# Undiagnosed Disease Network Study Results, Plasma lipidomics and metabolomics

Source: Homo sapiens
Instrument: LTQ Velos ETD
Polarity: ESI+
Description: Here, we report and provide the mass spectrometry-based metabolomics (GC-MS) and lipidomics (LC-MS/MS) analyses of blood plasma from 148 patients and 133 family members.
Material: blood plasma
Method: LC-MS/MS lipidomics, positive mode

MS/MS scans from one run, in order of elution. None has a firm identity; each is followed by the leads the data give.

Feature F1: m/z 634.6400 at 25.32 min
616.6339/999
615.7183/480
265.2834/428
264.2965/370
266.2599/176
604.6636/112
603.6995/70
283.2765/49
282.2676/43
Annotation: Tentative composition C42H82NO2+. What was isolated is the M+2 isotope of that ion.

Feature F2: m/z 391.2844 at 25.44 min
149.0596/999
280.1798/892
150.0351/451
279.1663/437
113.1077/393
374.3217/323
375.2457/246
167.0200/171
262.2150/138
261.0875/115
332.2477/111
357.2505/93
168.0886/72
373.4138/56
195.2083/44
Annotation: Tentative composition C24H39O4+. Much of the strong signal is not assigned to this ion.

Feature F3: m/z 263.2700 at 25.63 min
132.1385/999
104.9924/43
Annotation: Tentative composition C14H35N2O2+. (p = 0.74).
Fragment ions: m/z 132.1385 C7H18NO+

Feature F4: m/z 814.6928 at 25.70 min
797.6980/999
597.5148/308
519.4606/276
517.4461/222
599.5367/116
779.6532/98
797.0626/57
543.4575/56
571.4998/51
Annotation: Tentative composition C51H92NO6+. Much of the strong signal is not assigned to this ion.

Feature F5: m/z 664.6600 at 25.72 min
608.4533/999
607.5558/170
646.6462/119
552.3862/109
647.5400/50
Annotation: Tentative composition C43H86NO3+. Much of the strong signal is not assigned to this ion.

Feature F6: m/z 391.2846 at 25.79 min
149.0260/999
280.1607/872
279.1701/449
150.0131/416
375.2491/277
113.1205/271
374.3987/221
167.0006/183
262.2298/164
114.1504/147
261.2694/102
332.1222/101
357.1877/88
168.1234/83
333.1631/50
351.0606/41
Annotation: Tentative composition C24H39O4+. Much of the strong signal is not assigned to this ion.

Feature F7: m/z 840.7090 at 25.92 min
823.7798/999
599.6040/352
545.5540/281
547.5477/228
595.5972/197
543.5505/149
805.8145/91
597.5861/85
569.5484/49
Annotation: Tentative composition C53H94NO6+.

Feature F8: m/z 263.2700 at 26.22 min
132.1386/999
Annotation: Tentative composition C14H35N2O2+. (p = 0.74).
Fragment ions: m/z 132.1386 C7H18NO+

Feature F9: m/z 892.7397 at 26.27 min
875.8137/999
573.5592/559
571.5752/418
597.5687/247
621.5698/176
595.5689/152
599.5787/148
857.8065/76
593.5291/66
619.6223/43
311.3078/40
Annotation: Ion formula C57H98NO6+; adduct and structure open. A better scan would help confirm this.

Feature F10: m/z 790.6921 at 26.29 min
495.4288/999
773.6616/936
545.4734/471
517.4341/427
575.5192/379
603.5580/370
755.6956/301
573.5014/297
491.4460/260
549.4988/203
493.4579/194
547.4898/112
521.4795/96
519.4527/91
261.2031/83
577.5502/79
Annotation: Tentative composition C49H92NO6+. A better scan would help confirm this.

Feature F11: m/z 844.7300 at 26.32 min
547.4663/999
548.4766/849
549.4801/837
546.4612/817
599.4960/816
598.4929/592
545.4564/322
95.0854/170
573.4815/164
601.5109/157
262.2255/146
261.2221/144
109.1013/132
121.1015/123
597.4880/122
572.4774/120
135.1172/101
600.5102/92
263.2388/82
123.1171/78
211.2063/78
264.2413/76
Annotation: Tentative composition C53H96NO6+. What was isolated is the M+2 isotope of that ion.

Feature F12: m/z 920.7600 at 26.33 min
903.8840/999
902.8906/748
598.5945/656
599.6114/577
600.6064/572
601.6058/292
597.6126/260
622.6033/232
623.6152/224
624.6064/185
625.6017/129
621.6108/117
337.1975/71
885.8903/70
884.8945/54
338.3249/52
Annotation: Tentative composition C59H100NO6+. What was isolated is the M+2 isotope of that ion. (p = 0.64)

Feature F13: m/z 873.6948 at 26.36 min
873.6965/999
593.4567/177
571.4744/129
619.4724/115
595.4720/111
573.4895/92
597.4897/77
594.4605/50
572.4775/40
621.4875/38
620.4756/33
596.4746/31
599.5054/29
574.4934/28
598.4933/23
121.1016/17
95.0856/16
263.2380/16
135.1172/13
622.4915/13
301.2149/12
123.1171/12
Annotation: Tentative composition C55H94NaO6+.
Fragment ions: m/z 95.0856 C7H11+; m/z 121.1016 C9H13+; m/z 123.1171 C9H15+; m/z 135.1172 C10H15+; m/z 263.2380 C18H31O+; m/z 301.2149 C18H30NaO2+; m/z 571.4744 C37H63O4+; m/z 573.4895 C37H65O4+; m/z 597.4897 C39H65O4+; m/z 599.5054 C39H67O4+; m/z 873.6965 C55H94NaO6+ (precursor)

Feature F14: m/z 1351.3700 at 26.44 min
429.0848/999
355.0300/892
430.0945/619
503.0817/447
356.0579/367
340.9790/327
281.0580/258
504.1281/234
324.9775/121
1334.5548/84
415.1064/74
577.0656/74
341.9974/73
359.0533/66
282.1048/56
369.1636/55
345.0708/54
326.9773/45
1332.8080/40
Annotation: Likely siloxane background ion. A better scan would help confirm this. (p = 0.93)

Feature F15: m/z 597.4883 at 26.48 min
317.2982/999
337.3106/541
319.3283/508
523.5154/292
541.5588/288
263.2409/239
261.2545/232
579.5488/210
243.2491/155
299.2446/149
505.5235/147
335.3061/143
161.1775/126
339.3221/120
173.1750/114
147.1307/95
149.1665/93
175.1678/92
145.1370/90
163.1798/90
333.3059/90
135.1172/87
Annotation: Tentative composition C39H65O4+. A better scan would help confirm this.

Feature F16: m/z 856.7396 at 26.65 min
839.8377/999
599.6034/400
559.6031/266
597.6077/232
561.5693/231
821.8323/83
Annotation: Tentative composition C54H98NO6+.

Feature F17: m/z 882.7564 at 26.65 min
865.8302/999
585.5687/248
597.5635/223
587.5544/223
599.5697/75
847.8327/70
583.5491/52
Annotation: Tentative composition C56H100NO6+. Much of the strong signal is not assigned to this ion.

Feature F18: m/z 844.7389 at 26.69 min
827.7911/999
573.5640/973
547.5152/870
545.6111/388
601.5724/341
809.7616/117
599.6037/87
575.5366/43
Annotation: Tentative composition C53H98NO6+. A better scan would help confirm this.

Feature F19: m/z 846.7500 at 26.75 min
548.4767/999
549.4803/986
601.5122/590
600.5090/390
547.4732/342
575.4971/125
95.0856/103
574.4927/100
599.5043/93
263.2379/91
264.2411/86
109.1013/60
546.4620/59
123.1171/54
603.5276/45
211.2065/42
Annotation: Tentative composition C53H98NO6+. What was isolated is the M+2 isotope of that ion.

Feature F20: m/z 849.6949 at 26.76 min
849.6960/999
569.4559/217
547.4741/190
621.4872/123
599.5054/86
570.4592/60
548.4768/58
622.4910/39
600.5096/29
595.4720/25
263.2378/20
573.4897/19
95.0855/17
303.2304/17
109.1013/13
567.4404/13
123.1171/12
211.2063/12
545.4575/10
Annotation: Tentative composition C53H94NaO6+.
Fragment ions: m/z 95.0855 C7H11+; m/z 109.1013 C8H13+; m/z 123.1171 C9H15+; m/z 211.2063 C14H27O+; m/z 263.2378 C18H31O+; m/z 303.2304 C18H32NaO2+; m/z 547.4741 C35H63O4+; m/z 573.4897 C37H65O4+; m/z 599.5054 C39H67O4+; m/z 621.4872 C39H66NaO4+; m/z 849.6960 C53H94NaO6+ (precursor)

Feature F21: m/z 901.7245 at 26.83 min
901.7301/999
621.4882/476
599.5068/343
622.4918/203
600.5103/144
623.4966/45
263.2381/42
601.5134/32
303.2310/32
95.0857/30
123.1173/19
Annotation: Tentative composition C57H98NaO6+.
Fragment ions: m/z 95.0857 C7H11+; m/z 123.1173 C9H15+; m/z 263.2381 C18H31O+; m/z 599.5068 C39H67O4+; m/z 901.7301 C57H98NaO6+ (precursor)

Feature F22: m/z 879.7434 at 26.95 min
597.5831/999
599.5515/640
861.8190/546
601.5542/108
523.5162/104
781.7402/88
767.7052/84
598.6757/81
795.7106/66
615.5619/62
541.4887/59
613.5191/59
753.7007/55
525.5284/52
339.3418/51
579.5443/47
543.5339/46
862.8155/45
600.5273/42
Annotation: Tentative composition C57H99O6+.
